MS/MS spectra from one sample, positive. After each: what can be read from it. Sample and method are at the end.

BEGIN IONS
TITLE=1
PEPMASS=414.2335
57.0344 8 C3H5O+
69.0343 29 C4H5O+
85.0290 36 C4H5O2+
87.0446 18 C4H7O2+
97.0289 27 C5H5O2+
115.0393 24 C5H7O3+
121.0286 100 C7H5O2+
133.0497 29 C5H9O4+
145.0498 11 C6H9O4+
147.0439 14 C9H7O2+
239.0706 13
267.0659 9
267.1010 15
281.1163 15
309.1125 11
325.1062 14
353.1018 14
365.1013 13
369.1327 12
383.1131 12
396.1439 23
397.1284 23
END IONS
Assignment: Ion C17H36NO10+, likely [M+NH4]+ of C17H32O10; structure open. CE 27.5.
Structure candidates for C17H32O10 [M+NH4]+, most likely first: 0.20 CCCCCCOC1OC(COC2OCC(O)(CO)C2O)C(O)C(O)C1O; 0.18 hexyl 6-O-pentopyranosylhexopyranoside, CCCCCCOC1OC(COC2OCC(O)C(O)C2O)C(O)C(O)C1O; 0.08 1-Hexanol arabinosylglucoside, CCCCCCOC1OC(COC2OC(CO)C(O)C2O)C(O)C(O)C1O; 0.54 other

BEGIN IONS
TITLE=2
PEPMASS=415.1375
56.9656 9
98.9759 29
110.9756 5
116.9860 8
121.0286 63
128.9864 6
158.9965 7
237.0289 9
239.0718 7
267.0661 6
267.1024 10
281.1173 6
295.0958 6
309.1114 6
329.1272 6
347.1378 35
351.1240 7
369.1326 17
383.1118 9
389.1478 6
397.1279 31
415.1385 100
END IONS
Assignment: Likely calcium adduct ion: CaC16H27N2O8+. CE 27.5.

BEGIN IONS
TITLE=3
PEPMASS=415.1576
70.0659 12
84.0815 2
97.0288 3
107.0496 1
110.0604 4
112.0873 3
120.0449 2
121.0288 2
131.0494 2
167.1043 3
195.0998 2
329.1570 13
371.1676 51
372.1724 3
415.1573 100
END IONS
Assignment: Mass differences fit CO2 to 371.1676, C3H2O3 to 329.1570. Low-mass fragments fit 112.0873 C5H10N3+, 110.0604 C6H8NO+, 97.0288 C5H5O2+. Candidate ion formulas, none certain: C15H23N6O8+ (score 0.48, explains 83%). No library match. CE 27.5.

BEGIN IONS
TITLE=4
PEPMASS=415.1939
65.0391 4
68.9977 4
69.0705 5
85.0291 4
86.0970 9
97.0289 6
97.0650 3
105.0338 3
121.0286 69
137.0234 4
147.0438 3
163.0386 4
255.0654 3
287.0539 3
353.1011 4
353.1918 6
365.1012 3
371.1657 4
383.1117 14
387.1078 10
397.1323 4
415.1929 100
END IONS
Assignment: Low-mass fragments fit 97.0289 C5H5O2+, 86.0970 C5H12N+, 85.0291 C4H5O2+, 69.0705 C5H9+, 65.0391 C5H5+. Formula: undetermined. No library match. CE 27.5.

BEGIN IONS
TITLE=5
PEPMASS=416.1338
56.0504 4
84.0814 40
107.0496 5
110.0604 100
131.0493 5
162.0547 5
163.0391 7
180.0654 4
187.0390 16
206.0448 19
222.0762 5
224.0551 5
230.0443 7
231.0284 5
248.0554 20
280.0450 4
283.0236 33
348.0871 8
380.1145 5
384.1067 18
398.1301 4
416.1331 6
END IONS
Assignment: Likely metal adduct ion. CE 27.5.

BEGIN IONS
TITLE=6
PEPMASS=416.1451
60.0565 7
68.0503 8 C4H6N+
68.9980 8 C3HO2+
70.0659 44 C4H8N+
73.0642 100 C4H9O+
96.0450 9 C5H6NO+
112.0872 35 C5H10N3+
121.0651 9 C8H9O+
128.0820 10 C5H10N3O+
129.0898 30
130.0976 27 C5H12N3O+
137.0835 13 C8H11NO+•
176.0341 8 C9H6NO3+
185.0081 20 C7H5O6+
218.0448 46 C11H8NO4+
278.0771 43 C12H12N3O5+
287.0550 20 C15H11O6+
296.0878 14 C12H14N3O6+
338.1022 13 C19H16NO5+
398.1342 81 C20H20N3O6+
399.1379 7
416.1505 18 C20H22N3O7+ (precursor)
END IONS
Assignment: Ion C20H22N3O7+, likely [M+H]+ of C20H21N3O7; structure open. CE 27.5.

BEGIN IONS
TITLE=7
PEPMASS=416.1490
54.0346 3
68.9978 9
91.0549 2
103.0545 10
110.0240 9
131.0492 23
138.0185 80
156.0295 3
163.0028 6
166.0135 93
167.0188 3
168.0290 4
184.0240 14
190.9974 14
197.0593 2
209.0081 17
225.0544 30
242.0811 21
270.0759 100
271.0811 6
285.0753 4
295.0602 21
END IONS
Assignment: Likely calcium adduct ion: CaC13H32N2O8S+. CE 27.5.

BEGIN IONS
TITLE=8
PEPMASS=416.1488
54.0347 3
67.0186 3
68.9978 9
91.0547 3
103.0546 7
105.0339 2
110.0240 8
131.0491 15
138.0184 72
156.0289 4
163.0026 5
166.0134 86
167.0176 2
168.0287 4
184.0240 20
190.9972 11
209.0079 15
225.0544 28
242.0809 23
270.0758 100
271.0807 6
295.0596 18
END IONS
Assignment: Likely calcium adduct ion: CaC13H32N2O8S+. CE 27.5.

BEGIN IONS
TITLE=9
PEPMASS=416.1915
53.0395 9 C4H5+
55.0187 10 C3H3O+
69.0343 37 C4H5O+
81.0342 29 C5H5O+
85.0290 100 C4H5O2+
87.0082 34 C3H3O3+
97.0289 37 C5H5O2+
99.0445 17 C5H7O2+
105.0186 36 C3H5O4+
108.0444 10
109.0287 34 C6H5O2+
127.0390 83 C6H7O3+
131.0491 10 C9H7O+
145.0495 48 C6H9O4+
147.0439 8 C9H7O2+
159.0289 28 C6H7O5+
166.0131 8 C7H4NO4+
189.0386 9
207.0285 13 C10H7O5+
231.0498 20 C9H11O7+
270.0757 10
311.0916 8
END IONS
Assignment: [M+NH4]+ of C19H26O9; a weak lead is Cc1ccc(C(C)C)cc1OC1OC(COC(=O)CC(=O)O)C(O)C(O)C1O or something close to it. CE 27.5.
Structure candidates for C19H26O9 [M+NH4]+, most likely first: 0.26 Cc1ccc(C(C)C)cc1OC1OC(COC(=O)CC(=O)O)C(O)C(O)C1O; 0.03 Cc1ccc(C(C)C)c(OC2OC(COC(=O)CC(=O)O)C(O)C(O)C2O)c1 (in silico); 0.71 other

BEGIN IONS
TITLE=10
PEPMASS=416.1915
60.0816 12 C3H10N+
70.0659 31 C4H8N+
72.0815 13 C4H10N+
73.0642 38 C4H9O+
81.0341 8 C5H5O+
85.0291 8 C4H5O2+
95.0859 7 C7H11+
100.0761 54 C5H10NO+
104.1074 65 C5H14NO+
110.0966 8 C7H12N+
112.0872 14
123.0805 19 C8H11O+
129.0898 11
130.0977 10
151.0390 52 C8H7O3+
185.0079 8 C7H5O6+
218.0447 18 C11H8NO4+
278.0774 11
287.0544 11
296.0883 7
398.1350 22
416.1915 100 C19H30NO9+ (precursor)
END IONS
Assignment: Tentative composition C19H30NO9+. CE 27.5.

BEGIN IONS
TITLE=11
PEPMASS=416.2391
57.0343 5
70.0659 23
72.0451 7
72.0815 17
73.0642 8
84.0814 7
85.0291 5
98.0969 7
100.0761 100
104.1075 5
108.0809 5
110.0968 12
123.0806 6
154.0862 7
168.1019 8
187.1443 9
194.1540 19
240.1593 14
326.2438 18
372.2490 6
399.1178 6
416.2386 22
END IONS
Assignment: Low-mass fragments fit 154.0862 C8H12NO2+, 123.0806 C8H11O+, 110.0968 C7H12N+, 108.0809 C7H10N+, 100.0761 C5H10NO+, 98.0969 C6H12N+, 85.0291 C4H5O2+, 84.0814 C5H10N+. Candidate ion formulas, none certain: C19H34N3O7+ (score 0.34, explains 72%). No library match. CE 27.5.

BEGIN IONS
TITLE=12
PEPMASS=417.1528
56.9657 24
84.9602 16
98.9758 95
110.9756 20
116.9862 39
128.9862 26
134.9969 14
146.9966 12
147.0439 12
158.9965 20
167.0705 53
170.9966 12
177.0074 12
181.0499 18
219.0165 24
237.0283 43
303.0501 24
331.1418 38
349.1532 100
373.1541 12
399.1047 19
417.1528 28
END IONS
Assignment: Likely calcium adduct ion: CaC13H31NO11+. CE 27.5.

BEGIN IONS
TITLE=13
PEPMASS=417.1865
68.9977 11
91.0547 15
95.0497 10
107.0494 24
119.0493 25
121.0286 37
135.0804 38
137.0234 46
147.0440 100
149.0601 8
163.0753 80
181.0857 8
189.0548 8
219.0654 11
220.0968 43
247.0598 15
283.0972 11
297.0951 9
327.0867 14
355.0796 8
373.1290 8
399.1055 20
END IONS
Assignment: Candidate ion formulas, none certain: C18H29N2O9+ (score 0.53, explains 81%). If C18H29N2O9+: peaks explained: 283.0972 C17H15O4+, 220.0968 C12H14NO3+, 219.0654 C12H11O4+, 189.0548 C11H9O3+, 181.0857 C10H13O3+, 163.0753 C10H11O2+, 149.0601 C9H9O2+, 147.0440 C9H7O2+, 137.0234 C7H5O3+, 135.0804 C9H11O+, 121.0286 C7H5O2+, 119.0493 C8H7O+, 107.0494 C7H7O+, 95.0497 C6H7O+, 91.0547 C7H7+, 68.9977 C3HO2+. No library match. CE 27.5.

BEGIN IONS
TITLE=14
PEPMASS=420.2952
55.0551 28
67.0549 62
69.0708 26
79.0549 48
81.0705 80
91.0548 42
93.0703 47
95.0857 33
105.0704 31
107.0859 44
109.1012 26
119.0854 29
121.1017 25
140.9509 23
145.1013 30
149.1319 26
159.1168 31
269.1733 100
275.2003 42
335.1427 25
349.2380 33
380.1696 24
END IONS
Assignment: Low-mass fragments fit 159.1168 C12H15+, 145.1013 C11H13+, 121.1017 C9H13+, 119.0854 C9H11+, 109.1012 C8H13+, 107.0859 C8H11+, 105.0704 C8H9+, 95.0857 C7H11+, 93.0703 C7H9+, 91.0548 C7H7+, 81.0705 C6H9+, 79.0549 C6H7+. Possible markers: 91.0548 (benzyl or tropylium). Formula: undetermined. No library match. CE 27.5.

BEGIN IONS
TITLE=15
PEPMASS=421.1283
103.0547 34 C8H7+
107.0495 11 C7H7O+
121.0288 7 C7H5O2+
131.0493 100 C9H7O+
133.0649 12 C9H9O+
145.0647 6 C10H9O+
155.0491 6 C11H7O+
161.0599 12 C10H9O2+
171.0441 14 C11H7O2+
173.0599 11 C11H9O2+
183.0442 7 C12H7O2+
189.0548 6 C11H9O3+
199.0387 10 C12H7O3+
201.0549 7 C12H9O3+
229.0496 8 C13H9O4+
239.0341 8
257.0446 20 C14H9O5+
267.0291 7
285.0391 12 C15H9O6+
317.0655 10 C16H13O7+
343.0963 10 C22H15O4+
371.0897 6
END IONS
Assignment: Ion C24H21O7+, likely [M+H]+ of C24H20O7; structure open. CE 27.5.

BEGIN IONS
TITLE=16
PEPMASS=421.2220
55.0551 8 C4H7+
67.0550 6 C5H7+
69.0343 35 C4H5O+
83.0498 27 C5H7O+
91.0548 7 C7H7+
105.0703 8 C8H9+
111.0444 100 C6H7O2+
113.0600 6 C6H9O2+
119.0858 7 C9H11+
131.0857 7 C10H11+
143.0703 9 C7H11O3+
143.0855 7 C11H11+
145.1012 12 C11H13+
155.0855 6 C12H11+
157.1012 8 C12H13+
169.1012 8 C13H13+
171.1168 9 C13H15+
173.1324 10 C13H17+
181.1011 6 C14H13+
191.1068 6 C12H15O2+
311.1638 9 C20H23O3+
329.1746 11 C20H25O4+
END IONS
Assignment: Ion C23H33O7+, likely [M+H]+ of C23H32O7; structure open. CE 27.5.

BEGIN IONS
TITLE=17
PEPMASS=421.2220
55.0550 7 C4H7+
69.0343 33 C4H5O+
83.0497 25 C5H7O+
91.0547 8 C7H7+
105.0704 8 C8H9+
111.0444 100 C6H7O2+
119.0856 5 C9H11+
131.0858 6 C10H11+
143.0700 7 C7H11O3+
143.0860 6 C11H11+
145.1009 10 C11H13+
147.0439 8 C9H7O2+
157.1017 6 C12H13+
169.1010 7 C13H13+
171.1169 9 C13H15+
173.1325 8 C13H17+
181.1011 6 C14H13+
191.0707 9 C11H11O3+
195.1165 6 C15H15+
311.1643 9 C20H23O3+
329.1743 9 C20H25O4+
421.2240 8 C23H33O7+ (precursor)
END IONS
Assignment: Ion C23H33O7+, likely [M+H]+ of C23H32O7; structure open. CE 27.5.

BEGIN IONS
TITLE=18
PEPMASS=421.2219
55.0551 7 C4H7+
69.0343 35 C4H5O+
81.0342 5 C5H5O+
83.0497 23 C5H7O+
91.0548 7 C7H7+
105.0702 9 C8H9+
111.0444 100 C6H7O2+
117.0700 5 C9H9+
131.0854 6 C10H11+
143.0703 9 C7H11O3+
143.0854 7 C11H11+
145.1011 10 C11H13+
155.0854 6 C12H11+
157.1012 7 C12H13+
169.1011 6 C13H13+
171.1170 9 C13H15+
173.1324 7 C13H17+
181.1011 7 C14H13+
221.1320 6 C17H17+
311.1638 8 C20H23O3+
329.1743 11 C20H25O4+
421.2200 7 C23H33O7+ (precursor)
END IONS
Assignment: Ion C23H33O7+, likely [M+H]+ of C23H32O7; structure open. CE 27.5.

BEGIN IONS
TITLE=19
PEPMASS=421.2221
55.0551 9 C4H7+
67.0549 6 C5H7+
69.0343 34 C4H5O+
81.0341 6 C5H5O+
83.0498 25 C5H7O+
91.0548 7 C7H7+
105.0703 7 C8H9+
111.0443 100 C6H7O2+
113.0599 6 C6H9O2+
119.0858 6 C9H11+
131.0855 8 C10H11+
143.0704 9 C7H11O3+
143.0856 9 C11H11+
145.1013 9 C11H13+
155.0854 6 C12H11+
157.1011 8 C12H13+
169.1011 7 C13H13+
171.1168 8 C13H15+
173.1327 8 C13H17+
221.1324 6 C17H17+
311.1637 9 C20H23O3+
329.1748 12 C20H25O4+
END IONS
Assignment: Ion C23H33O7+, likely [M+H]+ of C23H32O7; structure open. CE 27.5.

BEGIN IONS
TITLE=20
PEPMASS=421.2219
55.0551 10 C4H7+
69.0343 36 C4H5O+
81.0341 6 C5H5O+
83.0498 30 C5H7O+
91.0547 8 C7H7+
105.0701 10 C8H9+
111.0444 100 C6H7O2+
131.0856 8 C10H11+
143.0702 9 C7H11O3+
143.0856 8 C11H11+
145.1012 12 C11H13+
155.0857 6 C12H11+
157.1010 8 C12H13+
169.1010 8 C13H13+
171.1169 9 C13H15+
173.1324 9 C13H17+
181.1010 7 C14H13+
195.1164 6 C15H15+
221.1325 7 C17H17+
311.1638 10 C20H23O3+
329.1747 10 C20H25O4+
421.2199 7 C23H33O7+ (precursor)
END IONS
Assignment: Ion C23H33O7+, likely [M+H]+ of C23H32O7; structure open. CE 27.5.

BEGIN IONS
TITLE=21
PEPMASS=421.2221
55.0551 8 C4H7+
69.0343 33 C4H5O+
83.0498 28 C5H7O+
105.0703 8 C8H9+
111.0444 100 C6H7O2+
113.0600 6 C6H9O2+
117.0703 6 C9H9+
131.0856 7 C10H11+
143.0704 9 C7H11O3+
143.0855 8 C11H11+
145.1013 11 C11H13+
155.0854 6 C12H11+
157.1012 7 C12H13+
169.1011 7 C13H13+
171.1167 10 C13H15+
173.1324 9 C13H17+
181.1012 6 C14H13+
191.1067 7 C12H15O2+
221.1326 6 C17H17+
311.1642 9 C20H23O3+
329.1747 11 C20H25O4+
421.2200 7 C23H33O7+ (precursor)
END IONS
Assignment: Ion C23H33O7+, likely [M+H]+ of C23H32O7; structure open. CE 27.5.

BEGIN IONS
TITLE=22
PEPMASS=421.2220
55.0551 9 C4H7+
67.0549 6 C5H7+
69.0343 33 C4H5O+
83.0498 24 C5H7O+
91.0548 6 C7H7+
105.0704 9 C8H9+
111.0444 100 C6H7O2+
131.0853 6 C10H11+
143.0704 9 C7H11O3+
143.0851 7 C11H11+
145.1012 12 C11H13+
149.0234 10 C8H5O3+
157.1011 7 C12H13+
169.1009 6 C13H13+
171.1166 8 C13H15+
173.1329 8 C13H17+
193.0494 12 C10H9O4+
221.1327 7 C17H17+
256.2628 7
311.1635 11 C20H23O3+
329.1740 10 C20H25O4+
421.2214 6 C23H33O7+ (precursor)
END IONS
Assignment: Ion C23H33O7+, likely [M+H]+ of C23H32O7; structure open. CE 27.5.

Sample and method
Source given for the study: Scutellaria barbata
Mass spectrometer: Q Exactive
Study: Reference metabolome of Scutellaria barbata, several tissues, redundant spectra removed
